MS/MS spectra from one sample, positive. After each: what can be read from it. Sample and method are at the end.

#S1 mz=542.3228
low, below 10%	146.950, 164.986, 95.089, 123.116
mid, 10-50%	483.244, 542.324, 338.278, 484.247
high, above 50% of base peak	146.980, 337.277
Likely formula C26H50NO7P ([M+Na]+, ion C26H50NNaO7P+). Likely class: Glycerophospholipids. RT 339 s.
Assigned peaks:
- 123.116 C9H15+
- 146.980 C2H5NaO4P+
- 483.244 C23H41NaO7P+ (C3H9N lost)
- 542.324 C26H50NNaO7P+ precursor

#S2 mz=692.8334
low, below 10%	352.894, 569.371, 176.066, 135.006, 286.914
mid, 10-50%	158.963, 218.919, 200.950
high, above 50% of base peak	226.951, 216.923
Likely inorganic or metal-containing ion. RT 564 s.

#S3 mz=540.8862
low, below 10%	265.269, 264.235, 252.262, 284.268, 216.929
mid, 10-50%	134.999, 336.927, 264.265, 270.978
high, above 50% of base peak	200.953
Likely inorganic or metal-containing ion. A better scan would help confirm this. RT 562 s.

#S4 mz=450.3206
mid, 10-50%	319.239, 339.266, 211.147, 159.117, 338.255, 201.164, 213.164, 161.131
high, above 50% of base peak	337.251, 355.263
Likely Glycoursodeoxycholic acid, CC(CCC(=O)NCC(=O)O)C1CCC2C3C(O)CC4CC(O)CCC4(C)C3CCC12C or a close isomer (C26H43NO5, [M+H]+). Likely class: Steroids and steroid derivatives. RT 283 s.
Structure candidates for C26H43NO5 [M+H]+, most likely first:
- Glycohyodeoxycholic acid, CC(CCC(=O)NCC(=O)O)C1CCC2C3CC(O)C4CC(O)CCC4(C)C3CCC12C, p=0.06
- glycodeoxycholic acid, CC(CCC(=O)NCC(=O)O)C1CCC2C3CCC4CC(O)CCC4(C)C3CC(O)C12C, p=0.05
- Glycoursodeoxycholic acid, CC(CCC(=O)NCC(=O)O)C1CCC2C3C(O)CC4CC(O)CCC4(C)C3CCC12C, p=0.04
- something else, p=0.85
Assigned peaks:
- 159.117 C12H15+
- 161.131 C12H17+
- 201.164 C15H21+
- 211.147 C16H19+
- 213.164 C16H21+
- 319.239 C24H31+ (C2H13NO5 lost)
- 337.251 C24H33O+ (C2H11NO4 lost)
- 339.266 C24H35O+ (C2H9NO4 lost)
- 355.263 C24H35O2+ (C2H9NO3 lost)

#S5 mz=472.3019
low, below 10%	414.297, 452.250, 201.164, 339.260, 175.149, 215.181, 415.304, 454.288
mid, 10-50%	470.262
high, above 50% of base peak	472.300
Ion formula C26H43NNaO5+; adduct and structure open. Likely class: Steroids and steroid derivatives. A better scan would help confirm this. RT 276 s.
Assigned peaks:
- 175.149 C13H19+
- 201.164 C15H21+
- 454.288 C26H41NNaO4+ (H2O lost)
- 472.300 C26H43NNaO5+ precursor

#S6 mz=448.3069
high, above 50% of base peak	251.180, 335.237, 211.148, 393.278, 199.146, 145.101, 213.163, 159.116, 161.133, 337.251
Tentative composition C26H42NO5+. RT 270 s.
Assigned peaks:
- 145.101 C11H13+
- 159.116 C12H15+
- 161.133 C12H17+
- 199.146 C15H19+
- 211.148 C16H19+
- 213.163 C16H21+
- 335.237 C24H31O+ (C2H11NO4 lost)
- 337.251 C24H33O+ (C2H9NO4 lost)

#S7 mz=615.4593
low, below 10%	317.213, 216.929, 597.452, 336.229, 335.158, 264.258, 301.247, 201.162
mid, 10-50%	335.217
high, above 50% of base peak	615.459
Tentative composition C36H64NaO6+. RT 478 s.
Assigned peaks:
- 301.247 C19H34NaO+
- 317.213 C20H29O3+
- 335.217 C18H32NaO4+
- 597.452 C36H62NaO5+ (H2O lost)
- 615.459 C36H64NaO6+ precursor

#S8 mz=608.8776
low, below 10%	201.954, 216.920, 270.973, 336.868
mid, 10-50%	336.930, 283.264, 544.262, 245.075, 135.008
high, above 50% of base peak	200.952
Likely inorganic or metal-containing ion. RT 527 s.

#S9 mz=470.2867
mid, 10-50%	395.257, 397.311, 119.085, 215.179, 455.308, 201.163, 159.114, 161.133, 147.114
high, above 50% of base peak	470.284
Likely formula C26H41NO5 ([M+Na]+, ion C26H41NNaO5+). Likely class: Steroids and steroid derivatives. This ion alone may not settle the call. RT 308 s.
Assigned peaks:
- 119.085 C9H11+
- 161.133 C12H17+
- 201.163 C15H21+
- 470.284 C26H41NNaO5+ precursor

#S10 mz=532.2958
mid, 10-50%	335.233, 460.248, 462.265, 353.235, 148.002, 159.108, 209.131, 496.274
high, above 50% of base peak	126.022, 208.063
Likely formula C26H45NO8S ([M+H]+, ion C26H46NO8S+). Likely class: Steroids and steroid derivatives. A better scan would help confirm this. RT 218 s.
Assigned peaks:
- 126.022 C2H8NO3S+
- 208.063 C7H14NO4S+
- 209.131 C16H17+
- 496.274 C26H42NO6S+ (2 H2O lost)

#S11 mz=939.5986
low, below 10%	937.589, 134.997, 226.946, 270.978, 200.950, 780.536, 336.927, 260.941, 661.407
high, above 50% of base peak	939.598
Tentative composition C49H89NaO13P+. A better scan would help confirm this. RT 519 s.

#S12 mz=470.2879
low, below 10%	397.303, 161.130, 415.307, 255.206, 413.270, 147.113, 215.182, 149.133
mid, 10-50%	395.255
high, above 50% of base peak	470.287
Likely formula C26H41NO5 ([M+Na]+, ion C26H41NNaO5+). Likely class: Steroids and steroid derivatives. This ion alone may not settle the call. RT 307 s.
Assigned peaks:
- 149.133 C11H17+
- 395.255 C24H36NaO3+ (C2H5NO2 lost)
- 413.270 C26H37O4+ (H4NNaO lost)
- 470.287 C26H41NNaO5+ precursor

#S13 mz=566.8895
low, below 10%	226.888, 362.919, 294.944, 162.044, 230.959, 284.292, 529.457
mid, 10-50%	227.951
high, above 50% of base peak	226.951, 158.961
Likely inorganic or metal-containing ion. RT 555 s.

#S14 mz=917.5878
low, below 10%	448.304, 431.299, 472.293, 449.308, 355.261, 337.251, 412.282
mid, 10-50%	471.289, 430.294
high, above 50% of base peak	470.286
Tentative composition C52H82N2NaO10+. RT 287 s.

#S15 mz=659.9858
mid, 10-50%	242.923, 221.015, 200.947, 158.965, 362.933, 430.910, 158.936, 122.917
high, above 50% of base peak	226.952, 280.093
Likely inorganic or metal-containing ion. A better scan would help confirm this. RT 14 s.

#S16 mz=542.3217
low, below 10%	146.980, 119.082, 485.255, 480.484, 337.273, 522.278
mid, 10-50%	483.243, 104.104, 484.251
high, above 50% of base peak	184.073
Tentative composition C26H50NNaO7P+. Likely class: Glycerophospholipids. RT 348 s.
Assigned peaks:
- 483.243 C23H41NaO7P+ (C3H9N lost)

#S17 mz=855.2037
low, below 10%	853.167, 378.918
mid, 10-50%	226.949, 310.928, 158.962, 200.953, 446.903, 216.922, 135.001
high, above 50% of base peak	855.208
Tentative composition C42H40NaO18+. A better scan would help confirm this. RT 562 s.

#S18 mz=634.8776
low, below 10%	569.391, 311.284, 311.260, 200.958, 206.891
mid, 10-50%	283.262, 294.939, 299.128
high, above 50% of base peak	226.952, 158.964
Likely inorganic or metal-containing ion. RT 567 s.

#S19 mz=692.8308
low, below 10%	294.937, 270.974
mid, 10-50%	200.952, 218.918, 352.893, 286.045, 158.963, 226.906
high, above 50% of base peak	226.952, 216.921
Likely inorganic or metal-containing ion. RT 552 s.

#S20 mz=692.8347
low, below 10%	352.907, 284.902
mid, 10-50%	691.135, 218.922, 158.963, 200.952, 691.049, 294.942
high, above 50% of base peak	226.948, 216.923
Likely inorganic or metal-containing ion. RT 549 s.

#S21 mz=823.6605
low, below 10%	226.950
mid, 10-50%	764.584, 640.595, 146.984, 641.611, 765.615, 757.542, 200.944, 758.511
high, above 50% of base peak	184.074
Tentatively the lipid SM 43:4;O2 (C48H91N2O6P, [M+H]+). A better scan would help confirm this. RT 514 s.
Assigned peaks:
- 146.984 C4H4O4P+
- 765.615 C46H86O6P+ (C2H6N2 lost)

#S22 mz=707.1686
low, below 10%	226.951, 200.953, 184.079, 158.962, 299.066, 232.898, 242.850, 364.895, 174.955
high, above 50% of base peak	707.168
Likely siloxane background ion. A better scan would help confirm this. RT 514 s.

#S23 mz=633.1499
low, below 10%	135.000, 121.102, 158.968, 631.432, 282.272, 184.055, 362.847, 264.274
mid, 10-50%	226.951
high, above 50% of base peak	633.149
Likely siloxane background ion. A better scan would help confirm this. RT 491 s.

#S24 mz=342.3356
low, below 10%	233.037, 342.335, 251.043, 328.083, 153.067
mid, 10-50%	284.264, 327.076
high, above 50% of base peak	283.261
Tentatively hexadecanoylcholine, CCCCCCCCCCCCCCCC(=O)OCC[N+](C)(C)C or a related isomer (C21H44NO2, [M]+). RT 368 s.
Structure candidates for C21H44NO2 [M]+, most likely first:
- hexadecanoylcholine, CCCCCCCCCCCCCCCC(=O)OCC[N+](C)(C)C, p=0.70
- something else, p=0.30
Assigned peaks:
- 283.261 C18H35O2+ (C3H9N lost)
- 342.335 C21H44NO2+ precursor

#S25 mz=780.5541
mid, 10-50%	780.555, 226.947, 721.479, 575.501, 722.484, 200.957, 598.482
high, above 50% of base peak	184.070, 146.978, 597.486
Tentative composition C42H80NNaO8P+. Likely class: Glycerophospholipids. RT 544 s.
Assigned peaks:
- 721.479 C39H71NaO8P+ (C3H9N lost)
- 780.555 C42H80NNaO8P+ precursor

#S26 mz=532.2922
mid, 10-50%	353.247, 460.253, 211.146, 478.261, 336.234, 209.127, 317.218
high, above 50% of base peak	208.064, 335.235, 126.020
Tentative composition C26H46NO8S+. A better scan would help confirm this. RT 225 s.
Structure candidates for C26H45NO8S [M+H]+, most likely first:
- CC(CCC(=O)NCCS(=O)(=O)O)C1CCC2(O)C3C(O)CC4CC(O)CC(O)C4(C)C3CCC12C, p=0.12
- CC(CCC(=O)NCCS(=O)(=O)O)C1CCC2C3C(O)CC4C(O)C(O)CCC4(C)C3CC(O)C12C, p=0.07
- CC(CCC(=O)NCCS(=O)(=O)O)C1CCC2C3C(O)C(O)C4CC(O)CCC4(C)C3CC(O)C12C (in silico), p=0.03
- something else, p=0.78
Assigned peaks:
- 126.020 C5H4NO3+
- 208.064 C7H14NO4S+
- 211.146 C16H19+
- 335.235 C24H31O+ (C2H15NO7S lost)
- 460.253 C26H38NO4S+ (H8O4 lost)
- 478.261 C26H40NO5S+ (3 H2O lost)

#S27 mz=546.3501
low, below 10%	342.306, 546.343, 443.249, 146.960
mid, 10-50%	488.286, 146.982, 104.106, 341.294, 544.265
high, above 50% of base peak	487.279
Tentatively the lipid LPC 18:0 (C26H54NO7P, [M+Na]+). RT 386 s.
Assigned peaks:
- 104.106 C5H14NO+
- 146.982 C2H5NaO4P+
- 443.249 C21H41NaO6P+ (C5H13NO lost)
- 487.279 C23H45NaO7P+ (C3H9N lost)

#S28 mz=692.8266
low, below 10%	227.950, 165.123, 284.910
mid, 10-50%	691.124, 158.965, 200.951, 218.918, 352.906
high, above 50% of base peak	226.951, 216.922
Likely inorganic or metal-containing ion. RT 548 s.

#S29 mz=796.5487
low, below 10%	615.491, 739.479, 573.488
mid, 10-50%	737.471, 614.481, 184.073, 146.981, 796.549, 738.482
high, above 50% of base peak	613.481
Tentatively the lipid PC 34:2;O (C42H80NO9P, [M+Na]+). RT 482 s.
Assigned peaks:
- 146.981 C2H5NaO4P+
- 737.471 C39H71NaO9P+ (C3H9N lost)
- 796.549 C42H80NNaO9P+ precursor

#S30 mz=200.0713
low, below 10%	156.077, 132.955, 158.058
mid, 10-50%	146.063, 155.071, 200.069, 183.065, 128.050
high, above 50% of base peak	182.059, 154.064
Tentative formulas, best first: C12H10NO2+, score 0.96. Top candidate: [M+H]+ of C12H9NO2. Assuming C12H10NO2+: main product ions: 182.059 C12H8NO+, 154.064 C11H8N+, 128.050 C9H6N+. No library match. RT 200 s.

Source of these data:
Source given for the study: animalia
Acquired on: maXis
Preparation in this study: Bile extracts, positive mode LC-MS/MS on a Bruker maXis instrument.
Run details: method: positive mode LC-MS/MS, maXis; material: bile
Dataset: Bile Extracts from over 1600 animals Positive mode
